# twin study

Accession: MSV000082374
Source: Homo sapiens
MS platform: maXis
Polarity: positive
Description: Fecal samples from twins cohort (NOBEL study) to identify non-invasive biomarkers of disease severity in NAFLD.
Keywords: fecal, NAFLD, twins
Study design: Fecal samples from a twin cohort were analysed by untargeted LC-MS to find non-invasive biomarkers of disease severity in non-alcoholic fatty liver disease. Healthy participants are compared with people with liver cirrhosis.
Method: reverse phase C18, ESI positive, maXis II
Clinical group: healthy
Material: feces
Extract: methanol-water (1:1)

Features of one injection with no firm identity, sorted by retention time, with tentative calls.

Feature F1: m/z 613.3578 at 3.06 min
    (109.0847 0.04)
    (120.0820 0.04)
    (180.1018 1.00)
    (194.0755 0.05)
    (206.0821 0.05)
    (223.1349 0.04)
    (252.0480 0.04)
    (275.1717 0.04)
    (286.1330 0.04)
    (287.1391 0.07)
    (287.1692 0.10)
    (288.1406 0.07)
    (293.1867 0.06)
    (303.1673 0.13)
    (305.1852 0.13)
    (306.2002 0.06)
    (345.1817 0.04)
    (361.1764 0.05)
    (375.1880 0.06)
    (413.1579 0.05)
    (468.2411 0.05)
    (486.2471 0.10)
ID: Best ion formula, uncertain: C33H49N4O7+. Confidence 0.80.
Fragment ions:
  m/z 486.2471 C27H36NO7+
  m/z 413.1579 C23H25O7+
  m/z 306.2002 C13H28N3O5+
  m/z 305.1852 C17H25N2O3+
  m/z 293.1867 C16H25N2O3+
  m/z 287.1692 C12H23N4O4+
  m/z 287.1391 C16H19N2O3+
  m/z 286.1330 C19H16N3+
  m/z 275.1717 C11H23N4O4+
  m/z 194.0755 C5H12N3O5+
  m/z 180.1018 C10H14NO2+

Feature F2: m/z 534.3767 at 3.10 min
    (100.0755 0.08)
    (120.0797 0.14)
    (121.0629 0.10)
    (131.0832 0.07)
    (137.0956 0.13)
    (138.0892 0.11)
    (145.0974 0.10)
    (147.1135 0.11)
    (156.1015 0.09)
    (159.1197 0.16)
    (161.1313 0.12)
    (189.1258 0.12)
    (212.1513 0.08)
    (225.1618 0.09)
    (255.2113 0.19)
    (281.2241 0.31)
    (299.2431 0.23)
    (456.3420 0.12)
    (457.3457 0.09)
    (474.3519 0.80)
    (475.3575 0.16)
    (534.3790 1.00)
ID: Best ion formula, uncertain: C31H52NO6+. This scan alone may not settle the call.

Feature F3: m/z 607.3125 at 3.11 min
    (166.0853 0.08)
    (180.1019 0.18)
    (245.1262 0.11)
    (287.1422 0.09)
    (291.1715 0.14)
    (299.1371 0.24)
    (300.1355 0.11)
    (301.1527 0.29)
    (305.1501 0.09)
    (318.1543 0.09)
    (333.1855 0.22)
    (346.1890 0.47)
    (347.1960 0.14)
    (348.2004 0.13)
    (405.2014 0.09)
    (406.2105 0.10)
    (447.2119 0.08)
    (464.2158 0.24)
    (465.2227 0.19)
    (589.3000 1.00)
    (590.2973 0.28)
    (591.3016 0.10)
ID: Best ion formula, uncertain: C33H43N4O7+. This scan alone may not settle the call. Confidence 0.84.
Fragment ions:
  m/z 589.3000 C33H41N4O6+ loss of H2O
  m/z 465.2227 C28H33O6+
  m/z 464.2158 C26H30N3O5+
  m/z 447.2119 C23H31N2O7+
  m/z 406.2105 C24H28N3O3+
  m/z 405.2014 C21H29N2O6+
  m/z 348.2004 C16H30NO7+
  m/z 347.1960 C19H27N2O4+
  m/z 346.1890 C22H24N3O+
  m/z 333.1855 C23H25O2+
  m/z 318.1543 C14H24NO7+
  m/z 305.1501 C16H21N2O4+
  m/z 301.1527 C17H21N2O3+
  m/z 299.1371 C17H19N2O3+
  m/z 287.1422 C21H19O+
  m/z 245.1262 C14H17N2O2+
  m/z 180.1019 C10H14NO2+
  m/z 166.0853 C9H12NO2+

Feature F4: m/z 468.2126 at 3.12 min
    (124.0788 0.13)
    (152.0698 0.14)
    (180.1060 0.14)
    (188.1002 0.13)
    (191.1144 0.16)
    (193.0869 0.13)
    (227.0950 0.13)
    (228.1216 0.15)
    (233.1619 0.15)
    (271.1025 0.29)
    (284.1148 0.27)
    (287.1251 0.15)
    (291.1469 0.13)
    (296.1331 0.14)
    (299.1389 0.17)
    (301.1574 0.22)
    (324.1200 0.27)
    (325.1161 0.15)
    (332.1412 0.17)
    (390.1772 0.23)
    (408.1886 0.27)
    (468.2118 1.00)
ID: Best ion formula, uncertain: C25H30N3O6+. This scan alone may not settle the call. Confidence 0.77.
Fragment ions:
  m/z 468.2118 precursor
  m/z 408.1886 C23H26N3O4+ loss of C2H4O2
  m/z 332.1412 C22H20O3+•
  m/z 325.1161 C18H17N2O4+
  m/z 301.1574 C22H21O+
  m/z 299.1389 C17H19N2O3+
  m/z 291.1469 C19H19N2O+
  m/z 284.1148 C16H16N2O3+•
  m/z 271.1025 C12H17NO6+•
  m/z 228.1216 C11H18NO4+
  m/z 193.0869 C14H11N+•
  m/z 152.0698 C8H10NO2+

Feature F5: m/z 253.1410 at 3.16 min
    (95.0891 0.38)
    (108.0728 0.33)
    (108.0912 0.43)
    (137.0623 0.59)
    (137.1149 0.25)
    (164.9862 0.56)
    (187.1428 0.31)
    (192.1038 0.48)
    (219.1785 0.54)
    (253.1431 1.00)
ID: Best ion formula, uncertain: C14H21O4+. This scan alone may not settle the call.

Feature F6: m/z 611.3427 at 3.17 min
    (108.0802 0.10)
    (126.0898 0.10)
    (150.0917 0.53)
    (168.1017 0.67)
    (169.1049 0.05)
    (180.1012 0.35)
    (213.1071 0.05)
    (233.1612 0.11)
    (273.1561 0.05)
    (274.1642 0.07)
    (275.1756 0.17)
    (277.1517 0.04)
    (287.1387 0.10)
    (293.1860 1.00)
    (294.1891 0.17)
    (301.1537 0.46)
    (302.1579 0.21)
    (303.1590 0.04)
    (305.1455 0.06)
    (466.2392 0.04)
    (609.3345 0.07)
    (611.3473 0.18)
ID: C33H47N4O7+; most likely C33H46N4O7 as [M+H]+. No structure assigned. This scan alone may not settle the call. Confidence 0.79.
Fragment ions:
  m/z 611.3473 precursor
  m/z 466.2392 C31H32NO3+
  m/z 305.1455 C11H21N4O6+
  m/z 301.1537 C17H21N2O3+
  m/z 293.1860 C16H25N2O3+
  m/z 287.1387 C16H19N2O3+
  m/z 275.1756 C16H23N2O2+
  m/z 274.1642 C13H24NO5+
  m/z 213.1071 C6H17N2O6+
  m/z 180.1012 C10H14NO2+
  m/z 168.1017 C9H14NO2+
  m/z 150.0917 C9H12NO+
  m/z 108.0802 C7H10N+

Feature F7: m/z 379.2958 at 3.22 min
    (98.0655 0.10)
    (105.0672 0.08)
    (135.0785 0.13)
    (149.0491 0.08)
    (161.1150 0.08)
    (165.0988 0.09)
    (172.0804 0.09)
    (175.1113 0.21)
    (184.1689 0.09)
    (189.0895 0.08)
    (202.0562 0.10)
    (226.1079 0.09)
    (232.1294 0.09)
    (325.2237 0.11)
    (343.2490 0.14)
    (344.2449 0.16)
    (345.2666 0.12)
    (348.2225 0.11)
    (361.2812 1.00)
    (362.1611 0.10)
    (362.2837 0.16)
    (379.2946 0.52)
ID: Best ion formula, uncertain: C22H39N2O3+. This scan alone may not settle the call. Confidence 0.77.
Fragment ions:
  m/z 379.2946 precursor
  m/z 361.2812 C22H37N2O2+ loss of H2O
  m/z 345.2666 C22H35NO2+•
  m/z 343.2490 C22H33NO2+•
  m/z 189.0895 C12H13O2+
  m/z 184.1689 C11H22NO+
  m/z 175.1113 C12H15O+

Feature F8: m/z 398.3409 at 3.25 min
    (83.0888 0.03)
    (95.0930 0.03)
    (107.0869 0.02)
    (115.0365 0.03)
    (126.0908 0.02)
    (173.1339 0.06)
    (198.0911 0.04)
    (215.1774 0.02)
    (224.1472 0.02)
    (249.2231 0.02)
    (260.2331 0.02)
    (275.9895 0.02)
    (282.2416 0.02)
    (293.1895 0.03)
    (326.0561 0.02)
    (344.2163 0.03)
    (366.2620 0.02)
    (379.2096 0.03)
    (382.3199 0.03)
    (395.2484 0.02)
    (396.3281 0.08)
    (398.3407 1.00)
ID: Best ion formula, uncertain: C27H44NO+.

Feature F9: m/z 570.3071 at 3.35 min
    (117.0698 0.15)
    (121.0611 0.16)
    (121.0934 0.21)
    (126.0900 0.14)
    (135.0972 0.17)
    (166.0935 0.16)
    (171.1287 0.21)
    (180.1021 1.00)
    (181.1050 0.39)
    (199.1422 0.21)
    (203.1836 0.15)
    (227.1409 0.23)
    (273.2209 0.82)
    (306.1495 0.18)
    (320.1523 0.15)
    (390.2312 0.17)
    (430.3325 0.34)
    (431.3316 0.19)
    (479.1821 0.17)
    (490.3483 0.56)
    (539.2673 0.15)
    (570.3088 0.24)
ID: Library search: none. Formula: undetermined. Precursor loses SO3 to 490.3483. Fragments with one fitting formula: 117.0698 C9H9+.

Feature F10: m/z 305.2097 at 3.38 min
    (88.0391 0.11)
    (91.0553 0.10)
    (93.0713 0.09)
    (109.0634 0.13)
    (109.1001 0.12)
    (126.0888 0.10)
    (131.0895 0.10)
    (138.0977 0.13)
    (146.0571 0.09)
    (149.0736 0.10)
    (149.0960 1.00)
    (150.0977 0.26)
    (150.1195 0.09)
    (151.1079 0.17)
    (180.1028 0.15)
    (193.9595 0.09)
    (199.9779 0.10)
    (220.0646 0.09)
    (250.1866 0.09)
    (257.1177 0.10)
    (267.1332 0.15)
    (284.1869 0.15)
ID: C19H29O3+; most likely C19H28O3 as [M+H]+. No structure assigned. Confidence 0.71.
Fragment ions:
  m/z 149.0960 C10H13O+
  m/z 109.1001 C8H13+
  m/z 109.0634 C7H9O+

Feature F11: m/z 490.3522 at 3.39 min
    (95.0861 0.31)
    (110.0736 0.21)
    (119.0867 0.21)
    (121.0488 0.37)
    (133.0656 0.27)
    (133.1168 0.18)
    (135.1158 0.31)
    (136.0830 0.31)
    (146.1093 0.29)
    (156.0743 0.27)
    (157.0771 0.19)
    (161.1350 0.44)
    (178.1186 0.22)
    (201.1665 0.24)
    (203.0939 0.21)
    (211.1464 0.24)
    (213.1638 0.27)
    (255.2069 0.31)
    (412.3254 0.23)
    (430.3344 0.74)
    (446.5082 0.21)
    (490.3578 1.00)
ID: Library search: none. Formula: undetermined. Fragments with one fitting formula: 135.1158 C10H15+, 95.0861 C7H11+.

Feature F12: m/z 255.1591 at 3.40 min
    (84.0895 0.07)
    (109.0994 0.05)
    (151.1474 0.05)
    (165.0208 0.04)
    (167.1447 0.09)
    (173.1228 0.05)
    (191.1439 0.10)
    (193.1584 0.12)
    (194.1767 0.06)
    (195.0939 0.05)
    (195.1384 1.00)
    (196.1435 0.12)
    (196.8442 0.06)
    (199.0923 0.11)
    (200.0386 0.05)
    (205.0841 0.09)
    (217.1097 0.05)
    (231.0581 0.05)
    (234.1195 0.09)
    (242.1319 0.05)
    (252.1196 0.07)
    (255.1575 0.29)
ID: Best ion formula, uncertain: C14H23O4+. Confidence 0.55.
Candidates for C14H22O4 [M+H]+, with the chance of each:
  CC(=O)OC1CCC2CC3(CCC21C)OCCO3, p=6%
  (6-heptyl-5-oxo-2H-pyran-2-yl) acetate, CCCCCCCC1OC(OC(C)=O)C=CC1=O, p=6%
  other, p=88%
Fragment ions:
  m/z 255.1575 precursor
  m/z 195.1384 C12H19O2+ loss of C2H4O2
  m/z 193.1584 C13H21O+ loss of CH2O3
  m/z 151.1474 C11H19+

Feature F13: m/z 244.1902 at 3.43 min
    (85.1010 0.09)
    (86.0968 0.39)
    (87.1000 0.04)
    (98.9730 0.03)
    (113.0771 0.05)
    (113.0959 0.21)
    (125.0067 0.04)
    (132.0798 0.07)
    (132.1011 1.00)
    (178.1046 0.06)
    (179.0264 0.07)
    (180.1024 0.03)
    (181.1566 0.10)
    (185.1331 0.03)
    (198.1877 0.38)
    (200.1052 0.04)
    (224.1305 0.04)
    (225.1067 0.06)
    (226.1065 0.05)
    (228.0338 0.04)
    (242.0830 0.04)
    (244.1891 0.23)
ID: C13H26NO3+; most likely C13H25NO3 as [M+H]+. No structure assigned. This scan alone may not settle the call. Confidence 0.86.
Candidates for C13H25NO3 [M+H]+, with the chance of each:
  2-(heptanoylamino)hexanoic acid, CCCCCCC(=O)NC(CCCC)C(=O)O, p=17%
  Leu-C7:0, CCCCCCC(=O)NC(CC(C)C)C(=O)O (in silico), p=7%
  4-methyl-2-(3-methylhexanoylamino)pentanoic acid, CCCC(C)CC(=O)NC(CC(C)C)C(=O)O, p=4%
  2-(3,4-dimethylpentanoylamino)-4-methylpentanoic acid, CC(C)CC(NC(=O)CC(C)C(C)C)C(=O)O, p=3%
  other, p=69%
Fragment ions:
  m/z 244.1891 precursor
  m/z 132.1011 C6H14NO2+
  m/z 132.0798 C9H10N+
  m/z 113.0959 C7H13O+
  m/z 86.0968 C5H12N+
  m/z 85.1010 C6H13+

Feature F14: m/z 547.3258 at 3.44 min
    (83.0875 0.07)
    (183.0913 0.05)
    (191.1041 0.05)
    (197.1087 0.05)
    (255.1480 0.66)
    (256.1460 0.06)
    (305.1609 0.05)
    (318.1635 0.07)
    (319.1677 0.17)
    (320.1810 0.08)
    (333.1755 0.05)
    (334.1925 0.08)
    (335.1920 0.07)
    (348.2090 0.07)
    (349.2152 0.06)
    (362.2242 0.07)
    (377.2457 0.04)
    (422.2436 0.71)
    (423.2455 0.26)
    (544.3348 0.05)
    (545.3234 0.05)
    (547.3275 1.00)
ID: C32H43N4O4+; most likely C32H42N4O4 as [M+H]+. No structure assigned. This scan alone may not settle the call. Confidence 0.72.
Fragment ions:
  m/z 377.2457 C26H33O2+
  m/z 362.2242 C25H30O2+•
  m/z 349.2152 C24H29O2+
  m/z 320.1810 C16H24N4O3+•
  m/z 319.1677 C22H23O2+
  m/z 305.1609 C15H21N4O3+
  m/z 255.1480 C16H19N2O+
  m/z 183.0913 C12H11N2+

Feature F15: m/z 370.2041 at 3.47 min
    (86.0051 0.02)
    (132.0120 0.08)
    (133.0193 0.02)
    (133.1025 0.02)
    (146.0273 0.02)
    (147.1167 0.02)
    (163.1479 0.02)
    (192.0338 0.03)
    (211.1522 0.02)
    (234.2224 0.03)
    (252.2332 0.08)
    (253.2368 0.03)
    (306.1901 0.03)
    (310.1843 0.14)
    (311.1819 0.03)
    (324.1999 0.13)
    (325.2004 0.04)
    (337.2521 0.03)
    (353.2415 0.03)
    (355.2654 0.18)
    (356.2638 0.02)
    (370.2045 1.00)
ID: Best ion formula, uncertain: C19H32NO4S+. Confidence 0.55.
Fragment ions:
  m/z 370.2045 precursor
  m/z 324.1999 C18H30NO2S+ loss of CH2O2
  m/z 310.1843 C17H28NO2S+ loss of C2H4O2
  m/z 252.2332 C16H30NO+
  m/z 234.2224 C16H28N+
  m/z 211.1522 C13H23S+
  m/z 163.1479 C12H19+
  m/z 147.1167 C11H15+
  m/z 146.0273 C5H8NO2S+
  m/z 132.0120 C4H6NO2S+
  m/z 86.0051 C3H4NS+
